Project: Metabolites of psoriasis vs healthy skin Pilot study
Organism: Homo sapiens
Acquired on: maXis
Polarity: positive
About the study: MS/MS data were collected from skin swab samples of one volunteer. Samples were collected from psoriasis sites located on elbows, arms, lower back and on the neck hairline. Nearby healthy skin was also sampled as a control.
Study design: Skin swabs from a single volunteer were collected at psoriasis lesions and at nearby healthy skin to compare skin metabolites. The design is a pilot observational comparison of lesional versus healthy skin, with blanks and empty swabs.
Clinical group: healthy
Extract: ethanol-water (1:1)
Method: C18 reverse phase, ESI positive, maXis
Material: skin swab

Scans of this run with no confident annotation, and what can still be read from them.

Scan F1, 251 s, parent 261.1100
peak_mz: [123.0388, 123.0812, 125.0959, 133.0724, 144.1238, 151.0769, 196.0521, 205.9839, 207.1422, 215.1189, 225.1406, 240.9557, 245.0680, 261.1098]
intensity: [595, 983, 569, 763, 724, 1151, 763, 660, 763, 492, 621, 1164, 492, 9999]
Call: Tentative composition C13H18NaO4+. A better scan would help confirm this.

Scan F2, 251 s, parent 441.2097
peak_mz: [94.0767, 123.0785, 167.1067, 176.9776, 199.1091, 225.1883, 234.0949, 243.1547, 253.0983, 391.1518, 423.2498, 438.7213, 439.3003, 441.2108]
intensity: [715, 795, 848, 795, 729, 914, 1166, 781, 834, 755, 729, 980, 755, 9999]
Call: Tentative composition C20H34NaO9+. Another ion of the same compound would help confirm this.

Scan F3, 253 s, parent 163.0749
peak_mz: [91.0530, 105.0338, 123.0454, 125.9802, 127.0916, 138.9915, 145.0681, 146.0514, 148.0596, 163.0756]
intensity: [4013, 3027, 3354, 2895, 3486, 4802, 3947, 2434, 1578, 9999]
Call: Tentative composition C10H11O2+. A better scan would help confirm this.

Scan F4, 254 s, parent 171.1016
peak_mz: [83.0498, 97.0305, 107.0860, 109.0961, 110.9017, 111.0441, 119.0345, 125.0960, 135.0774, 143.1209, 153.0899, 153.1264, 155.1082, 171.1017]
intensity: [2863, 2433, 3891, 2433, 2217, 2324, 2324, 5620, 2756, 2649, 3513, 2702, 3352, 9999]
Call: C9H15O3+; most likely C9H14O3 as [M+H]+. No structure assigned.

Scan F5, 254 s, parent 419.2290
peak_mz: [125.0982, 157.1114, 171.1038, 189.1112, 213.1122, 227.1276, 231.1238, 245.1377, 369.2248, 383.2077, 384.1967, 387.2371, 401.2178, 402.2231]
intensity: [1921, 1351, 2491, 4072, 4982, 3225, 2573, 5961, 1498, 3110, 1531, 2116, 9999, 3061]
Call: Tentative composition C21H31N4O5+. (p = 0.54).
Peaks:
- 401.2178 = C21H29N4O4+
- 383.2077 = C21H27N4O3+
- 245.1377 = C12H21O5+
- 231.1238 = C12H15N4O+
- 227.1276 = C12H19O4+
- 213.1122 = C11H17O4+
- 171.1038 = C12H13N+•

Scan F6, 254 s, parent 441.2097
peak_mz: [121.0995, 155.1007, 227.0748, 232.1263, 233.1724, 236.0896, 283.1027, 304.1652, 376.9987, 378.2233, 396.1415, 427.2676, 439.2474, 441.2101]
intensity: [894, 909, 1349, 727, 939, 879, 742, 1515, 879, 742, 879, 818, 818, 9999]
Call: Ion formula C20H34NaO9+; adduct and structure open. Another ion of the same compound would help confirm this.

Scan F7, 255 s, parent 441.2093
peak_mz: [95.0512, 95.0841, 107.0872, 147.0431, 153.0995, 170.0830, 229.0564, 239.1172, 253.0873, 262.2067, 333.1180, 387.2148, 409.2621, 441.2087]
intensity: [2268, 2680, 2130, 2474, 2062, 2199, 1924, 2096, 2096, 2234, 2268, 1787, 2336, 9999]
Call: Ion formula C20H34NaO9+; adduct and structure open. Another ion of the same compound would help confirm this. Much of the strong signal is not assigned to this ion.

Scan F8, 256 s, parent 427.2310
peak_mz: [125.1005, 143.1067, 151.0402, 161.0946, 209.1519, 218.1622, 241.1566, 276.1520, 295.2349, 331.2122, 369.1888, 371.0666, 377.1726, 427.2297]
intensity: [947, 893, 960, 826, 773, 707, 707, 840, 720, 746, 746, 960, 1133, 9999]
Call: Ion formula C20H36NaO8+; adduct and structure open. Another ion of the same compound would help confirm this.

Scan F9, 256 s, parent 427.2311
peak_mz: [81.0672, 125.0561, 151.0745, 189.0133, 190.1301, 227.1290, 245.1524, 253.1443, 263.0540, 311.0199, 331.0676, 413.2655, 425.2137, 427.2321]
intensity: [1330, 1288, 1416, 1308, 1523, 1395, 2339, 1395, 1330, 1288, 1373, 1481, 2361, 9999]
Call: Ion formula C20H36NaO8+; adduct and structure open. Another ion of the same compound would help confirm this.

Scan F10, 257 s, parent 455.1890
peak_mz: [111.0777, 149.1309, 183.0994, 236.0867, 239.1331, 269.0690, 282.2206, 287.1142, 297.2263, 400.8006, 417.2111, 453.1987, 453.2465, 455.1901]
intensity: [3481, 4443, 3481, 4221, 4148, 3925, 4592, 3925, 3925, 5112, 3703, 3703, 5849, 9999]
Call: Ion formula C20H32NaO10+; adduct and structure open. Another ion of the same compound would help confirm this. Much of the strong signal is not assigned to this ion.

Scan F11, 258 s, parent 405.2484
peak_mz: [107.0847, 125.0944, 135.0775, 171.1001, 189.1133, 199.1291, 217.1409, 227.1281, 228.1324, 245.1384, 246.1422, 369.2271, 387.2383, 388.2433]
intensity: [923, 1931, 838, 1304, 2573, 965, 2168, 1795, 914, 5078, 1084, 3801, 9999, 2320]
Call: Tentative composition C20H37O8+. A better scan would help confirm this. (p = 0.76).
Peaks:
- 387.2383 = C20H35O7+
- 369.2271 = C20H33O6+
- 245.1384 = C12H21O5+
- 227.1281 = C12H19O4+
- 107.0847 = C8H11+

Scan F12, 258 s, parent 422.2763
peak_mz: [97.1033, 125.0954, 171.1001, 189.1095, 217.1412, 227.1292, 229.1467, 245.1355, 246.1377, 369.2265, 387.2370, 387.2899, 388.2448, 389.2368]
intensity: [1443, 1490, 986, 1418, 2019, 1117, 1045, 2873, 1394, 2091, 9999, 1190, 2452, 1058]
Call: Tentative composition C20H40NO8+.
Peaks:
- 387.2370 = C20H35O7+
- 369.2265 = C20H33O6+
- 229.1467 = C15H19NO+•
- 125.0954 = C8H13O+

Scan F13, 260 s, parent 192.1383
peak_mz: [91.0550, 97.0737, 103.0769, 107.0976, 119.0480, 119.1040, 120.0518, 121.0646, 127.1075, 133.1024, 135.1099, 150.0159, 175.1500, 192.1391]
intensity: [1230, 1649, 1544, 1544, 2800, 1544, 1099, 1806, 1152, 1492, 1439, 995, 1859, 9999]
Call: Ion formula C12H18NO+; adduct and structure open.

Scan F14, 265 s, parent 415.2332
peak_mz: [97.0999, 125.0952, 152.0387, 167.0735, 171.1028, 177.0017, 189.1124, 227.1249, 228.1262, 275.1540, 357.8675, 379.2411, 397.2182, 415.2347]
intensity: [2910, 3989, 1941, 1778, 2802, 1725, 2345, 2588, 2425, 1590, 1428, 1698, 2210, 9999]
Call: Tentative composition C21H35O8+.

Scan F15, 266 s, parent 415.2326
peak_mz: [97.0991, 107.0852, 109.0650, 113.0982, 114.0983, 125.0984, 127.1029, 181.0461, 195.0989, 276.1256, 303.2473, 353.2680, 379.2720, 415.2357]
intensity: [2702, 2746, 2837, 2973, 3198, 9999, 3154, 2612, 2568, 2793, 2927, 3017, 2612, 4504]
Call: Tentative composition C21H35O8+. A better scan would help confirm this. Much of the strong signal is not assigned to this ion.

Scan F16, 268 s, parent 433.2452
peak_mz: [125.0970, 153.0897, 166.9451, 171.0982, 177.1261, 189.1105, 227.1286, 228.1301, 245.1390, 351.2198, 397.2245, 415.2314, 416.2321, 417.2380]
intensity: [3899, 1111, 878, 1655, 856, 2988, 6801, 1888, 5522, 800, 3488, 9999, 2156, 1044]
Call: Tentative composition C21H37O9+.
Peaks:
- 415.2314 = C21H35O8+
- 245.1390 = C12H21O5+
- 227.1286 = C12H19O4+
- 125.0970 = C8H13O+

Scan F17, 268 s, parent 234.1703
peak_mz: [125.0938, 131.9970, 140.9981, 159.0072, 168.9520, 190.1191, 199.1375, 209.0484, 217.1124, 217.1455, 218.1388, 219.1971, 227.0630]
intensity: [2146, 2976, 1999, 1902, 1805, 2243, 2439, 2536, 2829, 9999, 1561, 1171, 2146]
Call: Tentative composition C11H24NO4+. Much of the strong signal is not assigned to this ion.

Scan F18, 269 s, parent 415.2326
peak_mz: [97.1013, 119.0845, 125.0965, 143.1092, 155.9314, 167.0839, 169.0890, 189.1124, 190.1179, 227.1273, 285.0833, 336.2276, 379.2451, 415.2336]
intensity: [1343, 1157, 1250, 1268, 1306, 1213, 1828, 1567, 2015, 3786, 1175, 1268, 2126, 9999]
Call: Tentative composition C21H35O8+. A better scan would help confirm this.

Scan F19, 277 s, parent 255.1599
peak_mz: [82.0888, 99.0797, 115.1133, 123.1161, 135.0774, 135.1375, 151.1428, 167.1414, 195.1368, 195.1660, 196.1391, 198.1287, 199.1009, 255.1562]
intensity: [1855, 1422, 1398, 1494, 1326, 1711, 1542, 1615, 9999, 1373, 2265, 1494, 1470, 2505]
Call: Tentative composition C14H23O4+. Much of the strong signal is not assigned to this ion.

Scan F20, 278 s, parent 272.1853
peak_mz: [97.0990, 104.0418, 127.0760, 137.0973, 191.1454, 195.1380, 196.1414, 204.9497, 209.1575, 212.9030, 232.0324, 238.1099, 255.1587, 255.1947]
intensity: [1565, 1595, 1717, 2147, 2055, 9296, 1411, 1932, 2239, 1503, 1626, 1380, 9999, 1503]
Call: Tentative composition C14H26NO4+.

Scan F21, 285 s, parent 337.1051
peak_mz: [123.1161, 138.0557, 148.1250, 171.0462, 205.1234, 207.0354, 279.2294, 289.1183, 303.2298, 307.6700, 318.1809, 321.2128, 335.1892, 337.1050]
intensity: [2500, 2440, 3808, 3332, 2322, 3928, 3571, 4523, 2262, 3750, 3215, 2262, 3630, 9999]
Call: Small ions: 123.1161 C9H15+.

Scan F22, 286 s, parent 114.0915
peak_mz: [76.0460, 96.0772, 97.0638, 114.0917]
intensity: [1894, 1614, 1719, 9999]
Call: Ion formula C6H12NO+; adduct and structure open.

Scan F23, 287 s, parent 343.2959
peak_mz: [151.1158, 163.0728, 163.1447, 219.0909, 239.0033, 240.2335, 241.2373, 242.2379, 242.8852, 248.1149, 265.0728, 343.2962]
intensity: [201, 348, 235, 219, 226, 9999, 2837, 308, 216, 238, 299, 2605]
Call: Tentative composition C19H39N2O3+.

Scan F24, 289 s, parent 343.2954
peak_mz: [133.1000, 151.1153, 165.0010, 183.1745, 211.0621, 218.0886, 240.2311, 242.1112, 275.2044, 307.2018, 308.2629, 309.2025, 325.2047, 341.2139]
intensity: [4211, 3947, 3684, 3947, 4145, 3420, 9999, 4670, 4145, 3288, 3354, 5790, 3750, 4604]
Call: Tentative composition C19H39N2O3+. Much of the strong signal is not assigned to this ion.

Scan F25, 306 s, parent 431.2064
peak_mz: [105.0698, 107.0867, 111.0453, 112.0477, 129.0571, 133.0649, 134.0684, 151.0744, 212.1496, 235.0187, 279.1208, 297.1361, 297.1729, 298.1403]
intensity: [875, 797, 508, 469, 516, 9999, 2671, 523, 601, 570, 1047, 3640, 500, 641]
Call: Tentative composition C24H31O7+. A better scan would help confirm this. (p = 0.76).
Peaks:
- 151.0744 = C9H11O2+
- 133.0649 = C9H9O+
- 105.0698 = C8H9+

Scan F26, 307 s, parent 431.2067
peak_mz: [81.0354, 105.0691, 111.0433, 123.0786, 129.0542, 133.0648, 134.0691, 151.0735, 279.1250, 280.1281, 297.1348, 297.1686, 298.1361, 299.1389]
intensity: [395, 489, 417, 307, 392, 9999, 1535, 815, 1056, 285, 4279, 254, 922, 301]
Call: Tentative composition C24H31O7+. A better scan would help confirm this. (p = 0.79).
Peaks:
- 133.0648 = C9H9O+
- 111.0433 = C6H7O2+
- 105.0691 = C8H9+

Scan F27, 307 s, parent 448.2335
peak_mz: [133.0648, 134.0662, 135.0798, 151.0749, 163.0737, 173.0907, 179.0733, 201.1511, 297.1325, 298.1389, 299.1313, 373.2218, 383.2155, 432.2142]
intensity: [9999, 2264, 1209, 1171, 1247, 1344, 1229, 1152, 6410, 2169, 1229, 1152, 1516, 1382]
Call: Tentative composition C24H34NO7+. (p = 0.57).
Peaks:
- 432.2142 = C24H32O7+•
- 299.1313 = C21H17NO+•
- 297.1325 = C15H21O6+
- 201.1511 = C14H19N+•
- 179.0733 = C13H9N+•
- 151.0749 = C9H11O2+
- 135.0798 = C9H11O+
- 133.0648 = C9H9O+

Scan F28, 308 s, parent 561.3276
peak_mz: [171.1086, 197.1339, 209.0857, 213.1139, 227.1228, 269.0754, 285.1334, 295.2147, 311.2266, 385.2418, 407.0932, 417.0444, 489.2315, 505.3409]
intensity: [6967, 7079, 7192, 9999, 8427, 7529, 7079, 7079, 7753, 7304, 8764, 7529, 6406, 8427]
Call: Ion formula C28H49O11+; adduct and structure open. A better scan would help confirm this.

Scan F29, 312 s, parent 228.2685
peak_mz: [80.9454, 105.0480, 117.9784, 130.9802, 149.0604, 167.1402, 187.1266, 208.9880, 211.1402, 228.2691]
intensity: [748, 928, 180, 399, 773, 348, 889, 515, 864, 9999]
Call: Tentative composition C15H34N+.
